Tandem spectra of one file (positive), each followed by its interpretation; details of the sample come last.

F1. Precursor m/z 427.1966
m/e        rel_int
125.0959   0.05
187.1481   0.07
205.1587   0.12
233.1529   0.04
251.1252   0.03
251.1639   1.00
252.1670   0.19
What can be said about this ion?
Neutral losses: C6H8O6 to 251.1639. Fragments with one fitting formula: 125.0959 C8H13O+. No confident formula. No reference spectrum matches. It comes off at 189 s.

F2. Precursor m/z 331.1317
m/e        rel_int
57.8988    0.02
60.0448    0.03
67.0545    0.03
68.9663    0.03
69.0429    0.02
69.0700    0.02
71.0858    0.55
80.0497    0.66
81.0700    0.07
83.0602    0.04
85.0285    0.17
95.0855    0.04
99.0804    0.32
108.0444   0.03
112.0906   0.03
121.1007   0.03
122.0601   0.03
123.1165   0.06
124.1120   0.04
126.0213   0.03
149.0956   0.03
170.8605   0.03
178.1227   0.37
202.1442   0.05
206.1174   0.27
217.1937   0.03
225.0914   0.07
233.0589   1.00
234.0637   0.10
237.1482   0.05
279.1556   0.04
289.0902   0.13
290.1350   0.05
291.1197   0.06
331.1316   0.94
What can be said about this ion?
Fragments with one fitting formula: 123.1165 C9H15+, 99.0804 C6H11O+, 85.0285 C4H5O2+, 81.0700 C6H9+, 80.0497 C5H6N+, 71.0858 C5H11+. Tentative formulas, best first: C14H23N2O5S+, score 0.36. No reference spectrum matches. It comes off at 187 s.

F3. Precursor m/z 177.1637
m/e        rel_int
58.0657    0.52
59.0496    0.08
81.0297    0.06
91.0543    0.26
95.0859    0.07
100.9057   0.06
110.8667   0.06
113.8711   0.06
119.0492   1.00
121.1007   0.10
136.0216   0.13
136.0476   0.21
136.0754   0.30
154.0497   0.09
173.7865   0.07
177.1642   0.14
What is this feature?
Composition C13H21+; not identified further. Possibly formed in the source. Much of the strong signal is not assigned to this ion. It comes off at 186 s.

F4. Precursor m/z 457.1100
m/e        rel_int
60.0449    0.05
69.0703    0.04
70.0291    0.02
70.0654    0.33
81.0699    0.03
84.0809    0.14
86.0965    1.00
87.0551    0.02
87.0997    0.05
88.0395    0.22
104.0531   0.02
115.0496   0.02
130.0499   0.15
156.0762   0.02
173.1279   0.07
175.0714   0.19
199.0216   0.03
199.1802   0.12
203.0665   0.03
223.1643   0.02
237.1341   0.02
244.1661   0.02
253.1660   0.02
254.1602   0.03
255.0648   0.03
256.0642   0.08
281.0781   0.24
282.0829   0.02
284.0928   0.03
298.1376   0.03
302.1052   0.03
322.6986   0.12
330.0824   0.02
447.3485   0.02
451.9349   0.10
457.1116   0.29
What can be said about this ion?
Neutral losses: C6H8O6 to 281.0781. Fragments with one fitting formula: 130.0499 C5H8NO3+, 88.0395 C3H6NO2+, 86.0965 C5H12N+, 84.0809 C5H10N+, 70.0654 C4H8N+. Tentative formulas, best first: C19H25N2O7S2+, score 0.42. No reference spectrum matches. It comes off at 185 s.

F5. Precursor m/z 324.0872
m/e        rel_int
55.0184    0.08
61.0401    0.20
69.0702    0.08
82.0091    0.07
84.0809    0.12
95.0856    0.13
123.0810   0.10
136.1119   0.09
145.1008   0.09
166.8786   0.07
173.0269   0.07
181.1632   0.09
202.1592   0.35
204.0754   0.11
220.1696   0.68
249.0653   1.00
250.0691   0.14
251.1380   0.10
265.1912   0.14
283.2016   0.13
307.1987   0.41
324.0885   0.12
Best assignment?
Composition C13H19NNaO5S+; not identified further. Another ion of the same compound would help confirm this. It comes off at 187 s.

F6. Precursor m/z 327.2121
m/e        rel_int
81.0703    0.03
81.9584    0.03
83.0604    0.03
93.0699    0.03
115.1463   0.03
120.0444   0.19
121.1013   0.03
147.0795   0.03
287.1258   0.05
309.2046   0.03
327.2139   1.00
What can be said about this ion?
Fragments with one fitting formula: 121.1013 C9H13+, 93.0699 C7H9+, 83.0604 C4H7N2+, 81.0703 C6H9+. No confident formula. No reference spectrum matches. It comes off at 186 s.

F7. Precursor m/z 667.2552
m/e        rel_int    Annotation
62.0417    0.03
76.0217    0.05       C2H6NS+
103.9594   0.03
107.0855   0.08       C8H11+
109.9139   0.03
122.0270   0.64       C3H8NO2S+
135.0802   0.14       C9H11O+
146.0272   0.06       C5H8NO2S+
153.0909   0.15       C9H13O2+
164.0376   1.00       C5H10NO3S+
255.0652   0.05
274.1104   0.29       C12H20NO4S+
309.0003   0.04
316.1215   0.24       C14H22NO5S+
334.1326   0.06       C14H24NO6S+
353.1069   0.05
382.2238   0.04
407.7667   0.03
411.0875   0.04
What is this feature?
Tentative composition C28H47N2O12S2+. Another ion of the same compound would help confirm this. (p = 0.70). It comes off at 191 s.

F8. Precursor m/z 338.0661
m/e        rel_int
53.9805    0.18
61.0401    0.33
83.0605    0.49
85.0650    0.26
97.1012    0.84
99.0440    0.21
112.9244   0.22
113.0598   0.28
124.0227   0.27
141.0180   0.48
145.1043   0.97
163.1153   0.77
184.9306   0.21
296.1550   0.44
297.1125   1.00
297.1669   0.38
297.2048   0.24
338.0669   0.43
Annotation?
Composition C13H17NNaO6S+; not identified further. Another ion of the same compound would help confirm this. It comes off at 191 s.

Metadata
Sample origin: Rattus norvegicus
Acquired on: Q Exactive
Preparation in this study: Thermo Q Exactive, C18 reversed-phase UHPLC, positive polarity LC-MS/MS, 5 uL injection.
Run details: material: urine; method: C18 RP-UHPLC, Q Exactive, positive mode
Tags: Urine, Plasma, metabolomics
Repository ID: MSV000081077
